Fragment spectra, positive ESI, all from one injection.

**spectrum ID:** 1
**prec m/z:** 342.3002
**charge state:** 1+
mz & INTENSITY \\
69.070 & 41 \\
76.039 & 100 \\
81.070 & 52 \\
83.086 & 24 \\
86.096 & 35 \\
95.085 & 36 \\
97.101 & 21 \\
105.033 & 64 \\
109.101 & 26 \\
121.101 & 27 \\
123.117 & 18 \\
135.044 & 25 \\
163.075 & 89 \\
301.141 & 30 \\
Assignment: Likely N-octadecanoyl-glycine, CCCCCCCCCCCCCCCCCC(=O)NCC(=O)O or a close isomer (C20H39NO3, [M+H]+). RT 5.7 min.
Candidates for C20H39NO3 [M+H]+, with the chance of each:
N-octadecanoyl-glycine, CCCCCCCCCCCCCCCCCC(=O)NCC(=O)O, p=0.47
something else, p=0.53

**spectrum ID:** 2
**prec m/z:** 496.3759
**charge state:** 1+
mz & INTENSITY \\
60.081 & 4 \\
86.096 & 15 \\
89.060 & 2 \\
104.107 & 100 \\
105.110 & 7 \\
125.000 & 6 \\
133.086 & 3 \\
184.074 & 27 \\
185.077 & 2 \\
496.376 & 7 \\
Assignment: Likely the lipid LPC O-17:0 (C25H54NO6P, [M+H]+). RT 5.6 min.

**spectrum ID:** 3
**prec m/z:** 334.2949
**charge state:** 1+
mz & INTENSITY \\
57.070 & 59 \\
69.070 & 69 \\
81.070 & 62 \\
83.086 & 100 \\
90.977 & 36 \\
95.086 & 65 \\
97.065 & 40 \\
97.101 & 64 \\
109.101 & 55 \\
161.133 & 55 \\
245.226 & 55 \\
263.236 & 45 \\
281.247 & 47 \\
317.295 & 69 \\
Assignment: Likely 9,10-Dihydroxystearic acid, CCCCCCCCC(O)C(O)CCCCCCCC(=O)O or a close isomer (C18H36O4, [M+NH4]+). Class: Fatty Acyls. RT 5.1 min.
Candidates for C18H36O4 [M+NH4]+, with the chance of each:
6,7-dihydroxyoctadecanoic acid, CCCCCCCCCCCC(O)C(O)CCCCC(=O)O, p=0.10
9,10-Dihydroxystearic acid, CCCCCCCCC(O)C(O)CCCCCCCC(=O)O, p=0.09
8,9-dihydroxyoctadecanoic acid, CCCCCCCCCC(O)C(O)CCCCCCC(=O)O, p=0.08
7,8-dihydroxy stearic acid, CCCCCCCCCCC(O)C(O)CCCCCC(=O)O, p=0.05
11,12-dihydroxyoctadecanoic acid, CCCCCCC(O)C(O)CCCCCCCCCC(=O)O, p=0.04
something else, p=0.64

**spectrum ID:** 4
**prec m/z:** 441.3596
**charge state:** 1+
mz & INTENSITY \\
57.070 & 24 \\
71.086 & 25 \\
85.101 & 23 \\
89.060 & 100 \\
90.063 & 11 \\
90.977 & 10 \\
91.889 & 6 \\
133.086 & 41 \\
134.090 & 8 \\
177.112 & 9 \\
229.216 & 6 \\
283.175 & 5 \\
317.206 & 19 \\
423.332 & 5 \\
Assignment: Tentative composition C22H50NO7+. The selected precursor is its M+1 isotope peak. RT 5.4 min.

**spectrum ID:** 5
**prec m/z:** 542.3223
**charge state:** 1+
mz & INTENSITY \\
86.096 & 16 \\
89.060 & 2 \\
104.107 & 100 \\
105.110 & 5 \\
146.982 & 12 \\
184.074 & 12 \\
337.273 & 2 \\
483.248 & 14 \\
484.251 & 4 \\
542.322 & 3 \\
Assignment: Ion C26H50NNaO7P+, likely [M+Na]+ of C26H50NO7P; structure open. Class: Glycerophospholipids. RT 5.1 min.

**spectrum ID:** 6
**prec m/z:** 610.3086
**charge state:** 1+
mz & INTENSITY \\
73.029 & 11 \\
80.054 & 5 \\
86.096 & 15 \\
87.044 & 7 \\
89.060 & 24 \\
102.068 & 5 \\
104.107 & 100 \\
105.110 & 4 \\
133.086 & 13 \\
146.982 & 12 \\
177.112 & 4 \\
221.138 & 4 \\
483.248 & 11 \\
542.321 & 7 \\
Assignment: Low-mass fragments fit 133.086 C6H13O3+, 104.107 C5H14NO+, 89.060 C4H9O2+, 86.096 C5H12N+, 73.029 C3H5O2+. RT 5.1 min.

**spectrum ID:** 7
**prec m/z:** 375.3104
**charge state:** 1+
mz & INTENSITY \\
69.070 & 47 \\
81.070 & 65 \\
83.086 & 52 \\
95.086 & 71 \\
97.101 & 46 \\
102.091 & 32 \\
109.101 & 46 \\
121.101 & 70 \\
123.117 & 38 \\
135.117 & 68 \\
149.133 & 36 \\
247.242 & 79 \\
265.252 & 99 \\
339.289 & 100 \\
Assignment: Likely the lipid MG 18:0;O (C21H42O5, [M+H]+). RT 5.6 min.

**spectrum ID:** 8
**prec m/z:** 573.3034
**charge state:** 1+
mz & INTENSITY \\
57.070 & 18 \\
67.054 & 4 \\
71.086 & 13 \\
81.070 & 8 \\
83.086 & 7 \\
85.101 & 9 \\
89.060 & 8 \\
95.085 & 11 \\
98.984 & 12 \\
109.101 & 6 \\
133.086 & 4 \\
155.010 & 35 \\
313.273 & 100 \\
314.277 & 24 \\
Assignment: Likely the lipid LPI 16:0 (C25H49O12P, [M+H]+). RT 5.3 min.

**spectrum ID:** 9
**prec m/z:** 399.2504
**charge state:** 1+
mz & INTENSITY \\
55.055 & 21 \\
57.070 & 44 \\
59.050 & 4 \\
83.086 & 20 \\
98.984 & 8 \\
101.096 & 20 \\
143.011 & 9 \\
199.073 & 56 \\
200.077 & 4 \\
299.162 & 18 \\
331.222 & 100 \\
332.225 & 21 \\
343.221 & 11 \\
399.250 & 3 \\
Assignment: Tentative composition C18H40O7P+. RT 5.7 min.

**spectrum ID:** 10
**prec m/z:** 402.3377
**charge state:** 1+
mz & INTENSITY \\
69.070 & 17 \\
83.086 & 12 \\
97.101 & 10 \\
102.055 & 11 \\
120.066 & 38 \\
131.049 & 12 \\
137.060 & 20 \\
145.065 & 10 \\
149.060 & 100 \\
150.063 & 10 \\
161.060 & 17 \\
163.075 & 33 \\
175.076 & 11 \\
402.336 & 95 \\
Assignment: Ion C26H44NO2+, likely [M+H]+ of C26H43NO2; structure open. RT 5.2 min.
Candidates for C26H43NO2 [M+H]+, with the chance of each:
CCCCCCCCC=CCCCCCCCC1NCCc2cc(O)c(O)cc21 (in silico), p=0.21
CCCCCCCCC=CCCCCCCCCNC(C(=O)O)c1ccccc1, p=0.05
something else, p=0.74

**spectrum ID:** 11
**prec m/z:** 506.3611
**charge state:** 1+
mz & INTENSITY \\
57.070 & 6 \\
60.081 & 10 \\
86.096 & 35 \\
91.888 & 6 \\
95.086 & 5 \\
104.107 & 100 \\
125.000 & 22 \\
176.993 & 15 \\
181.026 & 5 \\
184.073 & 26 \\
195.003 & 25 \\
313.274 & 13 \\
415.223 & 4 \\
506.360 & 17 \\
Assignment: Ion C26H53NO6P+, likely [M+H]+ of C26H52NO6P; structure open. Class: Glycerophospholipids. RT 5.7 min.

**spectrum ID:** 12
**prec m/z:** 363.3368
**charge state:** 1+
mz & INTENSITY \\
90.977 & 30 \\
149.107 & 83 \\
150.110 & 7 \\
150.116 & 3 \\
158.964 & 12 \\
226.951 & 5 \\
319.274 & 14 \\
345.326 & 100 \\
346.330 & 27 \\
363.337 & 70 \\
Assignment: Formula candidates: C23H43N2O+ (50% of fragment height). If right, neutral C23H42N2O, [M+H]+. Precursor loses H2O to 345.326. Low-mass fragments fit 149.107 C9H13N2+. RT 5.4 min.

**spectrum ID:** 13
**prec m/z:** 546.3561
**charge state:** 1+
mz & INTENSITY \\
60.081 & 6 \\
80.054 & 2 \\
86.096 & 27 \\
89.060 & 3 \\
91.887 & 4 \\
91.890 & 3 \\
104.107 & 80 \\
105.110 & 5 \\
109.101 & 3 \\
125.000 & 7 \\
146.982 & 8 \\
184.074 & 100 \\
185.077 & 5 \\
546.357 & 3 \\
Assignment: A weak lead: LPC 20:3, C28H52NO7P, [M+H]+. RT 5.3 min.

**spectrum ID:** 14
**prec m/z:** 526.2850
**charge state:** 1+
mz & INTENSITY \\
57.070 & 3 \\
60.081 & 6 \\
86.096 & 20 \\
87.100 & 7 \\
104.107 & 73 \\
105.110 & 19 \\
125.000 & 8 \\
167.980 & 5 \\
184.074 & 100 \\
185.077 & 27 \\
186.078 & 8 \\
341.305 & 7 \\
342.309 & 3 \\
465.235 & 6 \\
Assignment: Low-mass fragments fit 104.107 C5H14NO+, 86.096 C5H12N+, 60.081 C3H10N+. RT 5.8 min.

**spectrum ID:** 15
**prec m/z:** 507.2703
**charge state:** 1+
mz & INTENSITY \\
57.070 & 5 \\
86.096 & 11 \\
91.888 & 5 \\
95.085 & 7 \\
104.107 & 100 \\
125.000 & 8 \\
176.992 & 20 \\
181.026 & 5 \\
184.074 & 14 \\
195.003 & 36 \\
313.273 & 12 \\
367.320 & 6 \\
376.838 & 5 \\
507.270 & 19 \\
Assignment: Low-mass fragments fit 104.107 C5H14NO+, 95.085 C7H11+, 86.096 C5H12N+. RT 5.7 min.

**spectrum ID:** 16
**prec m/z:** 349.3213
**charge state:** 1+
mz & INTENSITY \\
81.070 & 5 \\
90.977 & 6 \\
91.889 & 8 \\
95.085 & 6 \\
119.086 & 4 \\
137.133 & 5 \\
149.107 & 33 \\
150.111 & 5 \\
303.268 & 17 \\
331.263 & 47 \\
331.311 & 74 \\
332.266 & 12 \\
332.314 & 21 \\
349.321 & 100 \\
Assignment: Tentative composition C22H41N2O+. RT 5.2 min.

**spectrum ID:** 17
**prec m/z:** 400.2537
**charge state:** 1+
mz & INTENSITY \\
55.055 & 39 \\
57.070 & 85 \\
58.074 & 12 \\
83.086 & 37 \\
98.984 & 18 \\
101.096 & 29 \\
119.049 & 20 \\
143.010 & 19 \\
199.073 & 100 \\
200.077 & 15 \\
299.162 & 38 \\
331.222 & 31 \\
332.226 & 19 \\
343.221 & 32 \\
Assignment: Tentatively Tri(butoxyethyl)phosphate, CCCCOCCOP(=O)(OCCOCCCC)OCCOCCCC (C18H39O7P, [M+H]+). The selected precursor is its M+1 isotope peak. RT 5.6 min.

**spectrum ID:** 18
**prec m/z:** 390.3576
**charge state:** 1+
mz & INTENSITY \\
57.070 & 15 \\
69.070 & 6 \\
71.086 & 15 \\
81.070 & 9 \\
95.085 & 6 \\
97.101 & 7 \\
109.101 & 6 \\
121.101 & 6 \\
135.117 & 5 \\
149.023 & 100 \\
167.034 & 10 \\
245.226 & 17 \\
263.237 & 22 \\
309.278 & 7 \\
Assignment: Low-mass fragments fit 97.101 C7H13+, 95.085 C7H11+, 81.070 C6H9+, 71.086 C5H11+, 57.070 C4H9+. RT 5.6 min.

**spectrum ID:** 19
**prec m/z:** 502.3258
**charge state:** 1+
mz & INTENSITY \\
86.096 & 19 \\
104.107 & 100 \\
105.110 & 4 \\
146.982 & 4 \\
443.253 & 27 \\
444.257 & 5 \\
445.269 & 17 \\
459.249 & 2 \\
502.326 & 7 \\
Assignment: Ion C24H50NNaO6P+, likely [M+Na]+ of C24H50NO6P; structure open. Class: Glycerophospholipids. RT 5.4 min.

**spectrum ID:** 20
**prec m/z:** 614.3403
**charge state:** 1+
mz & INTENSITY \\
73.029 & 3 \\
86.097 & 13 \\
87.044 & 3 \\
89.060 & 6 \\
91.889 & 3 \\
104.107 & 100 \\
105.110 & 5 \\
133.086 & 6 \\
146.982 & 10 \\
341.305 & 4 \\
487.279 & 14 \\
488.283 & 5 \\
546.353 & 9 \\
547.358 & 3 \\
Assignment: Low-mass fragments fit 133.086 C6H13O3+, 104.107 C5H14NO+, 89.060 C4H9O2+, 86.097 C5H12N+. RT 5.8 min.

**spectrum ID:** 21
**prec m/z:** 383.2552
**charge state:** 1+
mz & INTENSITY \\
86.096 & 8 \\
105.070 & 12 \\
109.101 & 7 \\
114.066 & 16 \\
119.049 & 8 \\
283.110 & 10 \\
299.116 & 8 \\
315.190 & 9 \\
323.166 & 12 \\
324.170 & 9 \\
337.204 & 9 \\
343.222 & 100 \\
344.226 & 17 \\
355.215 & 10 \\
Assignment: Low-mass fragments fit 114.066 C4H8N3O+, 109.101 C8H13+, 105.070 C8H9+, 86.096 C5H12N+. RT 5.6 min.

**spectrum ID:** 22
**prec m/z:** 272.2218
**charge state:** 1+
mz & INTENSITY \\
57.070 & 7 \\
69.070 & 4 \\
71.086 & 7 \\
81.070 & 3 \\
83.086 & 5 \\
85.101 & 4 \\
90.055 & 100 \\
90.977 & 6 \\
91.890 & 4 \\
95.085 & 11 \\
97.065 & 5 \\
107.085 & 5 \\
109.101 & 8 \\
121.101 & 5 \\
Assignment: A weak lead: FA 12:0 amide of alanine, C15H29NO3, [M+H]+. RT 5.3 min.

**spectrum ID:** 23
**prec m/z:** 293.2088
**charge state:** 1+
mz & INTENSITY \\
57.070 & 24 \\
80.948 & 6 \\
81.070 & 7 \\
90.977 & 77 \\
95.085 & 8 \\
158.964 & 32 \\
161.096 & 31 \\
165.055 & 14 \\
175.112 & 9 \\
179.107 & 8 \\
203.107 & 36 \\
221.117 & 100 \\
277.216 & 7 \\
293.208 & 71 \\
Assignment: Composition C16H30NaO3+; not identified further. This ion alone may not settle the call. Much of the strong signal is not assigned to this ion. RT 5.5 min.

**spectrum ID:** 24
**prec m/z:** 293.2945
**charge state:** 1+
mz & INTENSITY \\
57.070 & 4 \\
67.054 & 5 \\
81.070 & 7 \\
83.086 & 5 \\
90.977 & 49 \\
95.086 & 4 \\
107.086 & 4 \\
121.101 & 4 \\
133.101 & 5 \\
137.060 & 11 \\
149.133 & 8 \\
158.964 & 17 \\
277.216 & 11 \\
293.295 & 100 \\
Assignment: Low-mass fragments fit 149.133 C11H17+, 95.086 C7H11+, 83.086 C6H11+, 81.070 C6H9+, 67.054 C5H7+. RT 5.2 min.

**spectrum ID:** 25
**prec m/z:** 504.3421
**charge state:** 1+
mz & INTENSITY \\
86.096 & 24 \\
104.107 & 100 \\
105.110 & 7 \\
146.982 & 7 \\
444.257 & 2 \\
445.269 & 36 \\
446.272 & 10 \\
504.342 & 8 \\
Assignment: A weak lead: LPC O-16:0, C24H52NO6P, [M+Na]+. RT 5.4 min.

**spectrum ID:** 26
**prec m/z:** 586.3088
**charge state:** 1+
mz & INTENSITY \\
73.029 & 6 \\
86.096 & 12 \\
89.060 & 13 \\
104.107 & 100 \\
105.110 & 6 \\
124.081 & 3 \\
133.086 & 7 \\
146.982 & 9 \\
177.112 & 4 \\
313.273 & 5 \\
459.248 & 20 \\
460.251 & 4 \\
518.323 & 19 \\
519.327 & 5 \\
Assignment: Low-mass fragments fit 133.086 C6H13O3+, 104.107 C5H14NO+, 89.060 C4H9O2+, 86.096 C5H12N+, 73.029 C3H5O2+. RT 5.3 min.

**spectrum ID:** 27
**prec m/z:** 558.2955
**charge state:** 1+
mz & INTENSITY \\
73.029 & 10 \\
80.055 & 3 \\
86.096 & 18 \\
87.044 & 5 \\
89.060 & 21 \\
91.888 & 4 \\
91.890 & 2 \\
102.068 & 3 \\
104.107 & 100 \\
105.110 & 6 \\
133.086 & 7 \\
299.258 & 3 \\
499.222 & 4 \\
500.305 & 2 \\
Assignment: A weak lead: LPC 18:2, C26H50NO7P, [M+K]+. RT 5.1 min.

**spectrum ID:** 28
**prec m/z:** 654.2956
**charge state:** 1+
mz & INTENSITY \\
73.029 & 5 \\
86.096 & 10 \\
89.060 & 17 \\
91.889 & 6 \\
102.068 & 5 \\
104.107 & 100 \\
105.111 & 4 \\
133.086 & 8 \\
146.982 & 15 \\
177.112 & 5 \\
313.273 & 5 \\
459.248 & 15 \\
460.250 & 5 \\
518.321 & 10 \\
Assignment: Low-mass fragments fit 133.086 C6H13O3+, 104.107 C5H14NO+, 89.060 C4H9O2+, 86.096 C5H12N+, 73.029 C3H5O2+. RT 5.3 min.

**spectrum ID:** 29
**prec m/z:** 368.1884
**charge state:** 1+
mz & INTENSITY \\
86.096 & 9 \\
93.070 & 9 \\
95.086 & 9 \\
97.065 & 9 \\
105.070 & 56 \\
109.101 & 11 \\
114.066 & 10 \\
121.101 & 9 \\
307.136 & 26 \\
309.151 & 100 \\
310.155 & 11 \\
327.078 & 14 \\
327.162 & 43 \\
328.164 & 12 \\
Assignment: Low-mass fragments fit 114.066 C4H8N3O+, 109.101 C8H13+, 105.070 C8H9+, 95.086 C7H11+, 93.070 C7H9+. RT 5.4 min.

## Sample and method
Organism or sample type: Homo sapiens
MS platform: Q Exactive
Run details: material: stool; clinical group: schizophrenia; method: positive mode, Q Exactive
Data set: Schizophrenia and aging study
